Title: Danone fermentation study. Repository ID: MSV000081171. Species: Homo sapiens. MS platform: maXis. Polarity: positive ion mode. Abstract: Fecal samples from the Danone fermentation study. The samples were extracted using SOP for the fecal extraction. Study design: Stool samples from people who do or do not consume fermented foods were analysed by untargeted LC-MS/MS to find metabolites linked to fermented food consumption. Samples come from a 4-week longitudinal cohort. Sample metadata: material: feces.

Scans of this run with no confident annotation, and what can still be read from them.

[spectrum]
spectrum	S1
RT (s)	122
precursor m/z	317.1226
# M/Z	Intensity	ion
282.1044	40
281.0997	160
263.0901	118	C14H15O5+
227.0903	114	C11H15O5+
209.0798	213	C11H13O4+
197.0797	178	C10H13O4+
194.0566	99
182.0617	51
178.0615	59
150.0624	202
149.0598	999	C9H9O2+
105.0328	46	C7H5O+
Annotation: Ion C14H21O8+, likely [M+H]+ of C14H20O8; structure open.

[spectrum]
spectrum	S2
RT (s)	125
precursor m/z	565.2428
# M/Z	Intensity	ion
563.1236	67
365.1428	44
337.1041	120	C18H18NaO5+
252.1298	163
251.1254	999	C12H20NaO4+
Annotation: Ion formula probably C30H38NaO9+.

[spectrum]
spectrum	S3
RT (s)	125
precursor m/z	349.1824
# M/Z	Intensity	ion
349.1819	999	precursor
347.1744	11
331.1699	8
317.1589	9
316.1057	10
311.1114	13
300.9852	8
288.0602	9
287.1456	9	C12H24NaO6+
287.0911	9
287.0212	11
271.1051	10
254.0893	8
253.1536	9
252.1352	12
251.1064	13
250.9882	10
245.1410	12
225.1128	10	C12H17O4+
211.0808	9	C7H15O7+
197.0886	9
187.0867	15
186.0855	17
185.0814	117	C9H13O4+
181.0565	11
163.9514	8
155.0323	9
154.0670	8
153.0538	16	C8H9O3+
137.0860	9
137.0553	17
127.0407	16
121.0695	10
110.0996	11
99.0419	8	C3H8NaO2+
87.0434	8	C4H7O2+
Annotation: [M+Na]+ of C14H30O8, probably heptaethylene glycol, OCCOCCOCCOCCOCCOCCOCCO. Class: Organooxygen compounds. This ion alone may not settle the call.

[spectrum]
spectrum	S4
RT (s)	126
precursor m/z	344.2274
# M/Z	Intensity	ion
344.2275	97	precursor
328.2046	143
327.2017	498	C14H31O8+
283.1789	63
185.0805	97	C9H13O4+
177.1140	190	C11H15NO+•
177.0917	45	C11H13O2+
164.0778	99
163.0743	999	C10H11O2+
133.0852	274	C6H13O3+
106.0369	91
105.0342	329	C7H5O+
89.0592	220	C4H9O2+
Annotation: [M+NH4]+ of C14H30O8, probably heptaethylene glycol, OCCOCCOCCOCCOCCOCCOCCO. Class: Organooxygen compounds.
Possible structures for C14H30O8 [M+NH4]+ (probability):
heptaethylene glycol, OCCOCCOCCOCCOCCOCCOCCO (0.90)
other (0.10)

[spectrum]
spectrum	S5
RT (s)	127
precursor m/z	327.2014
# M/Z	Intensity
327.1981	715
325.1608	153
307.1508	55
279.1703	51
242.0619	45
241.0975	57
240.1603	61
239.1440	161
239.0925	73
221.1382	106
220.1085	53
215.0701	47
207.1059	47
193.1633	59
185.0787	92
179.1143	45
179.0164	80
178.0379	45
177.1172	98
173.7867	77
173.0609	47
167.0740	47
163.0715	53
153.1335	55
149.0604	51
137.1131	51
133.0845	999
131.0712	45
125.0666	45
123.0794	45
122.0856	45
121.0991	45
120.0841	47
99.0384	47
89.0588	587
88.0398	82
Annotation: By mass alone: 89.0588 C4H9O2+, 88.0398 C3H6NO2+. Commonly read as 89.0588 (polyethylene glycol unit), though other structures fit.

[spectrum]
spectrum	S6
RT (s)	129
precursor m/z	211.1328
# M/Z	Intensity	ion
211.1327	425	precursor
209.0694	46
208.0475	46
194.1163	69
193.1231	91	C12H17O2+
188.0301	52
169.1207	496
156.0615	44
153.0907	282	C9H13O2+
151.1482	47
151.1114	313	C10H15O+
150.0628	129
149.0597	999	C9H9O2+
135.0801	90	C9H11O+
111.0037	49
109.0991	61
109.0611	90
105.0328	566	C7H5O+
99.0441	279	C5H7O2+
96.0889	41
95.0500	256	C6H7O+
93.0707	90	C7H9+
Annotation: Ion C12H19O3+, likely [M+H]+ of C12H18O3; structure open.
Possible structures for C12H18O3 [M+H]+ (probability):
CC(=O)C=CC1C2(C)CC(O)CC1(C)O2 (0.10)
other (0.90)

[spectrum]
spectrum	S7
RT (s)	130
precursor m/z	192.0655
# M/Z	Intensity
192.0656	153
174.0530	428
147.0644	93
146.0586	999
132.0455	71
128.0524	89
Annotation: Ion formula C10H10NO3+; adduct and structure open. A better scan would help confirm this.

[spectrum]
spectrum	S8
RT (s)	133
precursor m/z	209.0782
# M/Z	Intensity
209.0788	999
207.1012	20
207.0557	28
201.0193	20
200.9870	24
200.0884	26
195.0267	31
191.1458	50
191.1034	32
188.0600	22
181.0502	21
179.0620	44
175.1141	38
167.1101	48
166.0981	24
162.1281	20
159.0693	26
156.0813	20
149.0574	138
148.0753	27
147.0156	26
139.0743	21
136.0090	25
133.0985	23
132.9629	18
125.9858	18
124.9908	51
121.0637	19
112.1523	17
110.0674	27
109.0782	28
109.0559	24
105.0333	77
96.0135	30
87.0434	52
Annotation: Ion formula probably C9H14NaO4+.

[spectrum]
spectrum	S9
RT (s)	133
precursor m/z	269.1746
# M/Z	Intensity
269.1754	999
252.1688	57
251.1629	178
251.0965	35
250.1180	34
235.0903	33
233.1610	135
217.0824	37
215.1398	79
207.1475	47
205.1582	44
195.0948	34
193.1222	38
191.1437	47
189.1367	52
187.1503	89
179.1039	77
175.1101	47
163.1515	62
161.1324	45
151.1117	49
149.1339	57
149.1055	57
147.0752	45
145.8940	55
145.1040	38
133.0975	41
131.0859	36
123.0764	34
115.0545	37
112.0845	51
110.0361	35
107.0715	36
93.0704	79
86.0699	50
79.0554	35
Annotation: Ion formula C15H25O4+; adduct and structure open.

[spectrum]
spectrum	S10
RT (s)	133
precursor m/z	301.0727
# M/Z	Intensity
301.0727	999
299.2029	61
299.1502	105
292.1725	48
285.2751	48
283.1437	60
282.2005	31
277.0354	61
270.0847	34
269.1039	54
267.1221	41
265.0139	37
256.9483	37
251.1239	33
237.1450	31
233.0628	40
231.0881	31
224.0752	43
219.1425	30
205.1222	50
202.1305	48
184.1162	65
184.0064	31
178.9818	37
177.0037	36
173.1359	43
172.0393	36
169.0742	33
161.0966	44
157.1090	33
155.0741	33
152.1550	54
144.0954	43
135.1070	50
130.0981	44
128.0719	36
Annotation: Ion formula probably C16H14ClN2O2+. A better scan would help confirm this.

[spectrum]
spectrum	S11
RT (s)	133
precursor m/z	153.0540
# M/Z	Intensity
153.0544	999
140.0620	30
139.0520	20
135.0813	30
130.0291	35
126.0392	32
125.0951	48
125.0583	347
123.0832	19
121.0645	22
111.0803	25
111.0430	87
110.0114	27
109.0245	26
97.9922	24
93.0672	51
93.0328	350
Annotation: Ion formula C8H9O3+; adduct and structure open. A better scan would help confirm this.

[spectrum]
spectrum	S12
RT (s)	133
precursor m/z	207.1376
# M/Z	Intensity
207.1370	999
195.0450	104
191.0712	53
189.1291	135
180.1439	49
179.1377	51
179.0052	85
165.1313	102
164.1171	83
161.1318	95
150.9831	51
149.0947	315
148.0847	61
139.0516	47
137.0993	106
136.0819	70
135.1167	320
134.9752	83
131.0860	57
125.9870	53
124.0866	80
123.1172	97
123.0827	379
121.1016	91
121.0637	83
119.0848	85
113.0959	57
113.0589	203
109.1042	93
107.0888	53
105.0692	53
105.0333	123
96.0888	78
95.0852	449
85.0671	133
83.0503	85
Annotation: Ion formula C13H19O2+; adduct and structure open. A better scan would help confirm this.

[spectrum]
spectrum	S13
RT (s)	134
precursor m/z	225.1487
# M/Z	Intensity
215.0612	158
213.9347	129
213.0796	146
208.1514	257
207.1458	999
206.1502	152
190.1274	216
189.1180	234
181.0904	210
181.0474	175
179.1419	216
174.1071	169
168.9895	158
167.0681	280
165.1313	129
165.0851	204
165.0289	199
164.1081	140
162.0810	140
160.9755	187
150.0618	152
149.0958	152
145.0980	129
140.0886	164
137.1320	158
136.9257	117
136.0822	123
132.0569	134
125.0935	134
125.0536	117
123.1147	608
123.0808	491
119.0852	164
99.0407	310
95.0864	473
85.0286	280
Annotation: Precursor loses CH2O2 to 179.1419. By mass alone: 137.1320 C10H17+, 123.0808 C8H11O+, 119.0852 C9H11+, 85.0286 C4H5O2+.

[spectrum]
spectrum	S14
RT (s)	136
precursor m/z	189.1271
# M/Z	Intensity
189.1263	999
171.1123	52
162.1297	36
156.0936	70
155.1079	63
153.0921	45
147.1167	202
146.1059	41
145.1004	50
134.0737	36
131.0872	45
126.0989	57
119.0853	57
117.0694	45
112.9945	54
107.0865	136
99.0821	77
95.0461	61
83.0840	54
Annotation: Ion formula probably C13H17O+.

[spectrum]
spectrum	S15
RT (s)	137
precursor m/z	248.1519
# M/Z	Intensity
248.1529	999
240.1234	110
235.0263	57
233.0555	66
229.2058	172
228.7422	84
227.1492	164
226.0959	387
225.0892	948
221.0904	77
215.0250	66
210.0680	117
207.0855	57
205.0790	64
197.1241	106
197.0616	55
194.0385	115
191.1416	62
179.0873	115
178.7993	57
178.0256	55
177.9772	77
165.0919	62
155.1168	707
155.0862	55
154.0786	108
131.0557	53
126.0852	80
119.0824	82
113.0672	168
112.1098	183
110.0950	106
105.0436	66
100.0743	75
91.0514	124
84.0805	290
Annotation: By mass alone: 84.0805 C5H10N+. Commonly read as 84.0805 (lysine or pipecolate immonium), though other structures fit.

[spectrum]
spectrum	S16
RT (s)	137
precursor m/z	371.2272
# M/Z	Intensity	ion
371.2271	992	precursor
369.2180	47
354.1482	43
353.2354	56
327.1966	106
327.1541	44
283.1720	75
177.1134	448
160.9866	40
134.0911	74
133.0855	930	C6H13O3+
131.0695	122	C6H11O3+
124.0515	65
90.0632	54
89.0588	999	C4H9O2+
86.0931	47
Annotation: Ion formula C16H35O9+; adduct and structure open. A better scan would help confirm this.
